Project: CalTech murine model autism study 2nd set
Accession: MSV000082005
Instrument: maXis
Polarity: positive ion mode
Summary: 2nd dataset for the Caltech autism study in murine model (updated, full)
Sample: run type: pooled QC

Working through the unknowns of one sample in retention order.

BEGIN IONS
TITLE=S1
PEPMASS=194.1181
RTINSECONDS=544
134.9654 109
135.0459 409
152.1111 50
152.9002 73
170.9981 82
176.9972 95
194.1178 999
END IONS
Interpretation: Ion formula probably C11H16NO2+. This scan alone may not settle the call.

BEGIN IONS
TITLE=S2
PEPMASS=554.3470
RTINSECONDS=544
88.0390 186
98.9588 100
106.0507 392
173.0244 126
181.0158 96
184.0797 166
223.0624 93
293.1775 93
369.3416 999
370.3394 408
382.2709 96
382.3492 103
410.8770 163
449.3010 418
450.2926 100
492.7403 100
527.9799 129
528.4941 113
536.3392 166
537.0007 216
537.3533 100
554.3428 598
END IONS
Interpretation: Ion formula probably C26H53NO9P+.

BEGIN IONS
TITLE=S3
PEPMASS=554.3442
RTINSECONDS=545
81.0714 68
88.0376 192
98.9840 102 H4O4P+
122.0566 66
173.0240 156
197.0794 64
237.0829 70
278.2374 60
297.1710 88 C16H25O5+
301.1344 80
359.6834 68
369.3358 999 C23H45O3+
370.3443 72
382.3396 64
394.9999 74
438.8984 84
449.3145 146 C26H43NO5+•
514.2151 68
528.9965 114
531.9321 70
536.3272 96
544.3703 74
END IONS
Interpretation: Tentatively the lipid LPS 20:0 (C26H52NO9P, [M+H]+). (p = 0.51)

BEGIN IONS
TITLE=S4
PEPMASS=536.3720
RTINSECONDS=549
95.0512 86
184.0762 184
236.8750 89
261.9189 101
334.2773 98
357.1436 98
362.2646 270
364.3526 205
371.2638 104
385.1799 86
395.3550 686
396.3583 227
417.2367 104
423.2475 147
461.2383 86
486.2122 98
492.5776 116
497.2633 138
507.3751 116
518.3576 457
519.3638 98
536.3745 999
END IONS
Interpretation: Ion formula probably C27H55NO7P+.

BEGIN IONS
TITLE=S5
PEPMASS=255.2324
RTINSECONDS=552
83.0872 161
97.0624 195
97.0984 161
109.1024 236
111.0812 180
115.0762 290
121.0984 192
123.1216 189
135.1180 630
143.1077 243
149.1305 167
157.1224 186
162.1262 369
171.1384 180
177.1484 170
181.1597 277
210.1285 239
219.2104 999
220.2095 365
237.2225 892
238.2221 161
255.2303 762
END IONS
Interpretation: Composition C16H31O2+; not identified further.

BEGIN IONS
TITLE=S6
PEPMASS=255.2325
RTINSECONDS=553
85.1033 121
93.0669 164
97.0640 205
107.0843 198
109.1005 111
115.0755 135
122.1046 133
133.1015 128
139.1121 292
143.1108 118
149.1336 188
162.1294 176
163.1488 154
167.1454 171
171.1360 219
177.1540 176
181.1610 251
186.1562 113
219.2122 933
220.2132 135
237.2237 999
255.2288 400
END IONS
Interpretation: Composition C16H31O2+; not identified further. This scan alone may not settle the call.

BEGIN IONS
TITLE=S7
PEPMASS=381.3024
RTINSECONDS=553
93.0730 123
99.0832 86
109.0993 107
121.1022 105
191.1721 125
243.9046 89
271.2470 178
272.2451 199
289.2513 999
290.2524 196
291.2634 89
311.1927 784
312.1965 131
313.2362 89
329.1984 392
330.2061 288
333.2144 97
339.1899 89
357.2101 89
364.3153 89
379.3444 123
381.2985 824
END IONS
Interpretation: Ion formula probably C23H41O4+. This scan alone may not settle the call. Much of the strong signal is not assigned to this ion.

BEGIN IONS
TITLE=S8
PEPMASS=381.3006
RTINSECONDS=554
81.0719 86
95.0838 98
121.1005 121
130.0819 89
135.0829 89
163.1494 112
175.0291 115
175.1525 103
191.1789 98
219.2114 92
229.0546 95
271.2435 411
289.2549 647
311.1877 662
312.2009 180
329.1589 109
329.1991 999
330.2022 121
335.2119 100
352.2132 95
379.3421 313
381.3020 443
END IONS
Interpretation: Ion formula probably C23H41O4+. Much of the strong signal is not assigned to this ion.

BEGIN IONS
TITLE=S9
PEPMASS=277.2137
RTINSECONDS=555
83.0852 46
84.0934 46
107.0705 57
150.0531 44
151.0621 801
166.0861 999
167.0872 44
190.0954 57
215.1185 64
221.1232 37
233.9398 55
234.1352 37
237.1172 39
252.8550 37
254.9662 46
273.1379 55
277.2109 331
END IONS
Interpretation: Composition C16H30NaO2+; not identified further. Another ion of the same compound would help confirm this. Much of the strong signal is not assigned to this ion.

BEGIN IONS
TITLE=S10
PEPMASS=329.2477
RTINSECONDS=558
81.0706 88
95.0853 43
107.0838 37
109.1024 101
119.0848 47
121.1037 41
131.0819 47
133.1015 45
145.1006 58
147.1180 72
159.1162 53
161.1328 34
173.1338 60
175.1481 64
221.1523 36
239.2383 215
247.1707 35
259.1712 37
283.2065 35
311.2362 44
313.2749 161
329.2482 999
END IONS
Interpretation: Composition C22H33O2+; not identified further.

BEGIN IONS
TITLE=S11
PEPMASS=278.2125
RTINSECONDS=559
81.0721 39
85.1006 22 C6H13+
134.0502 52
147.1149 19
150.0537 80
151.0633 264 C8H9NO2+•
152.0660 41
154.9391 27
166.0858 361 C9H12NO2+
201.0068 37
237.0453 30
238.1320 41
249.1856 27 C16H25O2+ (CH3N lost)
261.2945 47
273.0575 22
273.9775 42
278.2117 999 precursor
END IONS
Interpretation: [M+H]+ of C17H27NO2; a weak lead is 2-Ethylhexyl 4-(dimethylamino)benzoate, CCCCC(CC)COC(=O)c1ccc(N(C)C)cc1 or something close to it. Class: Benzene and substituted derivatives. This scan alone may not settle the call. (p = 0.60).
Possible structures for C17H27NO2 [M+H]+ (probability): 2-Ethylhexyl 4-(dimethylamino)benzoate, CCCCC(CC)COC(=O)c1ccc(N(C)C)cc1 (35%); Terbucarb, CNC(=O)Oc1c(C(C)(C)C)cc(C)cc1C(C)(C)C (12%); not listed (53%)

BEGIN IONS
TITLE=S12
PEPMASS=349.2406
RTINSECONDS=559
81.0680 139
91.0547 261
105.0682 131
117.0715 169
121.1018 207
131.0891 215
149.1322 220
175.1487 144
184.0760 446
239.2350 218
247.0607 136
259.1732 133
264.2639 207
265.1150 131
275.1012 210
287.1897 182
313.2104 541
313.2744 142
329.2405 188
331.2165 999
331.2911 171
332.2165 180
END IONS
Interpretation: Small ions: 149.1322 C11H17+, 121.1018 C9H13+, 91.0547 C7H7+.

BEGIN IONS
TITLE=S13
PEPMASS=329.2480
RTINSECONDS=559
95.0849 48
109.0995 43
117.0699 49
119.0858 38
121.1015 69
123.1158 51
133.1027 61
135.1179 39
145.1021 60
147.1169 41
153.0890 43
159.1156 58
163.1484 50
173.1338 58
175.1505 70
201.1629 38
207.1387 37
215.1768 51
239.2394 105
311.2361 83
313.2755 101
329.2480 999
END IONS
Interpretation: Composition C22H33O2+; not identified further. This scan alone may not settle the call.

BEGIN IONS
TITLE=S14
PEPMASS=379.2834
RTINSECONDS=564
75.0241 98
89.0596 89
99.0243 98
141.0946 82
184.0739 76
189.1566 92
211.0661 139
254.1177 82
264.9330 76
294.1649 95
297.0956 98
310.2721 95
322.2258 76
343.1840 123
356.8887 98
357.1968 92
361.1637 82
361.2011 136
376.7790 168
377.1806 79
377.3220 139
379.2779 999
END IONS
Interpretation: Small ions: 89.0596 C4H9O2+.

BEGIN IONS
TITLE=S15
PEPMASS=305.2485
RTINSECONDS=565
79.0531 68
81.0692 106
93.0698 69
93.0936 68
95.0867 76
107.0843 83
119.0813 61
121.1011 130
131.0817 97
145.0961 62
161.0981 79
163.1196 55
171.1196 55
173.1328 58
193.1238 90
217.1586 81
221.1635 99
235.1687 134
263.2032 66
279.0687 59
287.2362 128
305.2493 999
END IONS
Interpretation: Composition C20H33O2+; not identified further.

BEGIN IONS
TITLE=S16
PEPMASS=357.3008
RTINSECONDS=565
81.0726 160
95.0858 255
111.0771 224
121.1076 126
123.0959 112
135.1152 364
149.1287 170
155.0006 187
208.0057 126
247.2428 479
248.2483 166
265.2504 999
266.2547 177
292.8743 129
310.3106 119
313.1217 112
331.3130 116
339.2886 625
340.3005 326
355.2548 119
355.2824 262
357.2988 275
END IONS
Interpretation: Composition C21H41O4+; not identified further.

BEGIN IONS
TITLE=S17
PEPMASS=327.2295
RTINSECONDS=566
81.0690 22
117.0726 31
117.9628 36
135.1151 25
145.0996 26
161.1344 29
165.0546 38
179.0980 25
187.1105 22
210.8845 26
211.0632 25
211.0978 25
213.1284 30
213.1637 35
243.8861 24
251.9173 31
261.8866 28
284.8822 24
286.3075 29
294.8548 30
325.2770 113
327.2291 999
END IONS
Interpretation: Composition C20H32NaO2+; not identified further. Another ion of the same compound would help confirm this.

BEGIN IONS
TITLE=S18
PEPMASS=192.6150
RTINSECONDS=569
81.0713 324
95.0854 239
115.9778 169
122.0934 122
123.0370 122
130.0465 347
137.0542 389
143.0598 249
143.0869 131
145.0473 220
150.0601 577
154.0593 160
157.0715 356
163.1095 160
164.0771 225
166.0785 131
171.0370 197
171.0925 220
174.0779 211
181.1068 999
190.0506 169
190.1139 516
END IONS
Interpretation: No confident match or formula.

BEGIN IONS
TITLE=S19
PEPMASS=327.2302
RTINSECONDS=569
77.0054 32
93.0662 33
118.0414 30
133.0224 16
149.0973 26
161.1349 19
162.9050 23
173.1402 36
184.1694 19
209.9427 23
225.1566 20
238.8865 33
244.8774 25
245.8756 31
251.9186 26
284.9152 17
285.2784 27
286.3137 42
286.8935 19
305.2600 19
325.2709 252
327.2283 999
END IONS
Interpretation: Composition C20H32NaO2+; not identified further. Another ion of the same compound would help confirm this.

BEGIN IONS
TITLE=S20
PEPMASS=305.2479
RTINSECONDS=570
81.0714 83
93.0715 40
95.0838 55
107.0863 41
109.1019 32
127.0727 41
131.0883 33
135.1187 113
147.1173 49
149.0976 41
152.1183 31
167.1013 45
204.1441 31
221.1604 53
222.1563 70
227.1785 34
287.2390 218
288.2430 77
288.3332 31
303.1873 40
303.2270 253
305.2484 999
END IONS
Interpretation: Ion formula probably C20H33O2+.

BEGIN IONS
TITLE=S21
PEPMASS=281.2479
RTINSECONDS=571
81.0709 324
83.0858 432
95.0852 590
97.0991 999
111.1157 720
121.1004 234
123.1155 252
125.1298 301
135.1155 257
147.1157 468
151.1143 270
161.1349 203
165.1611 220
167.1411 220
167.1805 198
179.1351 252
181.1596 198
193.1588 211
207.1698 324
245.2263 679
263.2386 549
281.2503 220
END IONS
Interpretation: Composition C18H33O2+; not identified further.

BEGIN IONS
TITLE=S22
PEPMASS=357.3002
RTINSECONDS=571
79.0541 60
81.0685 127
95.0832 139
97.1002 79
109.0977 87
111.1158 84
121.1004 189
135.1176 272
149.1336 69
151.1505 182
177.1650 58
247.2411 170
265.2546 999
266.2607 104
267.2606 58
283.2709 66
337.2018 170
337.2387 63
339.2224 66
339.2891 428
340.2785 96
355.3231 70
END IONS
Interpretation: Composition C21H41O4+; not identified further. This scan alone may not settle the call.
